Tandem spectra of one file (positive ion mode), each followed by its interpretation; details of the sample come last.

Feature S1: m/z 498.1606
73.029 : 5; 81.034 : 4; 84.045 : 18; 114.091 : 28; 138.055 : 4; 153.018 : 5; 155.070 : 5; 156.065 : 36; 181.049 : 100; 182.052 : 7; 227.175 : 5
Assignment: Fragments with one fitting formula: 156.065 C7H10NO3+, 155.070 C8H11O3+, 114.091 C6H12NO+, 84.045 C4H6NO+. Commonly read as 84.045 (glutamate or glutamine fragment), though other structures fit. No formula scored well. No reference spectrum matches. It comes off at 109 s.

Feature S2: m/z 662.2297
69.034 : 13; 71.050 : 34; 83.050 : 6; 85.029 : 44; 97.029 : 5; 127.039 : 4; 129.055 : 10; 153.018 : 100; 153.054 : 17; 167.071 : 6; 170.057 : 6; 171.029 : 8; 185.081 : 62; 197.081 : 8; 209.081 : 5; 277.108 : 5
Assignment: Fragments with one fitting formula: 129.055 C6H9O3+, 85.029 C4H5O2+, 83.050 C5H7O+, 71.050 C4H7O+, 69.034 C4H5O+. No formula scored well. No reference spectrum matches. It comes off at 113 s.

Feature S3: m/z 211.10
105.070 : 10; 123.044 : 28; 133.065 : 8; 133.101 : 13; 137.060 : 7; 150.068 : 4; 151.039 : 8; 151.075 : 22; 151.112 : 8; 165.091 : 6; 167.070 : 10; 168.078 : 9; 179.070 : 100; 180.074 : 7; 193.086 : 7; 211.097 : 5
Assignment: Fragments with one fitting formula: 133.101 C10H13+, 105.070 C8H9+. No formula scored well. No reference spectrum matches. It comes off at 114 s.

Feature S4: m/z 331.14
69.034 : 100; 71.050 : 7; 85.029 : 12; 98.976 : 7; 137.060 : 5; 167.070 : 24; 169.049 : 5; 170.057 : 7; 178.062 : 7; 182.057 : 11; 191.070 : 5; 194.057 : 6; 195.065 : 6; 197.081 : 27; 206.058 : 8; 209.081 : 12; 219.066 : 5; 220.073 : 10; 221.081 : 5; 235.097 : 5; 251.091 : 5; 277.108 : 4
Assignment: Fragments with one fitting formula: 85.029 C4H5O2+, 71.050 C4H7O+, 69.034 C4H5O+. No formula scored well. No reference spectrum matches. It comes off at 113 s.

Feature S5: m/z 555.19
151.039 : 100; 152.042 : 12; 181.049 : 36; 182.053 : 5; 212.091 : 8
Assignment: Ion formula probably C25H32NO13+. What was isolated is the M+1 isotope of that ion. It comes off at 109 s.

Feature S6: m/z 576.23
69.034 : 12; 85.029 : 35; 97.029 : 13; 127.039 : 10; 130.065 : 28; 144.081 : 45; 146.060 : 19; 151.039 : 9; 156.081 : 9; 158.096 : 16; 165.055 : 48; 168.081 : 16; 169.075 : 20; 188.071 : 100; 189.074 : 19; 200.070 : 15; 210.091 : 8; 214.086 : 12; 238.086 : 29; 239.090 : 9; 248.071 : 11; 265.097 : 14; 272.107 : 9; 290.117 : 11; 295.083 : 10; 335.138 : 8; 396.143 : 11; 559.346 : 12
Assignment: Fragments with one fitting formula: 156.081 C11H10N+, 144.081 C10H10N+, 130.065 C9H8N+, 127.039 C6H7O3+, 97.029 C5H5O2+, 85.029 C4H5O2+, 69.034 C4H5O+. Commonly read as 130.065 (indole methylene), though other structures fit. No formula scored well. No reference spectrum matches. It comes off at 125 s.

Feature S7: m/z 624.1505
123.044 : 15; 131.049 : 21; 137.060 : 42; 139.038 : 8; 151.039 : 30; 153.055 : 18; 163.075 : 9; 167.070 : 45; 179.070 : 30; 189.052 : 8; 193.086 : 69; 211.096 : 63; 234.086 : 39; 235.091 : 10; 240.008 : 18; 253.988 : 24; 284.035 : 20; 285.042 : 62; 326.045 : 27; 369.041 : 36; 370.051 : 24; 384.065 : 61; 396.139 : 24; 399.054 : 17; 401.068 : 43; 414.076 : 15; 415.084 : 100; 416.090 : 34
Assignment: Fragments with one fitting formula: 153.055 C8H9O3+, 151.039 C8H7O3+, 131.049 C9H7O+, 123.044 C7H7O2+. No formula scored well. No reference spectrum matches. It comes off at 117 s.

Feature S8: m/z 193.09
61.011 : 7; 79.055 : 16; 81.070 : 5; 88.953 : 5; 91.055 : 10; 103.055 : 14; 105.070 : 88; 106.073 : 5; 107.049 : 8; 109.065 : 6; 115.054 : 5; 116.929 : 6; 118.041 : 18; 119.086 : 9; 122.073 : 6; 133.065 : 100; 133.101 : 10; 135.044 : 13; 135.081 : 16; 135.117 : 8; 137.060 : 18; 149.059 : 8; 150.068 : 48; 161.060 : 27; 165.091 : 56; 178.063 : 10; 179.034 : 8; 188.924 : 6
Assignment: Fragments with one fitting formula: 133.101 C10H13+. No formula scored well. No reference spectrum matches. It comes off at 116 s.

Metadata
Sample origin: Euphorbiaceae
Mass spectrometer: Q-Exactive Plus
Preparation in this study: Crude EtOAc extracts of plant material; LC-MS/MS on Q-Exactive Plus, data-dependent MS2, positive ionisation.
Setting: New Caledonia
Method: Q-Exactive Plus, ddMS2, positive mode
Extract: ethyl acetate
Material: plant crude extract
Project: New Caledonian Euphorbiaceae part2
Repository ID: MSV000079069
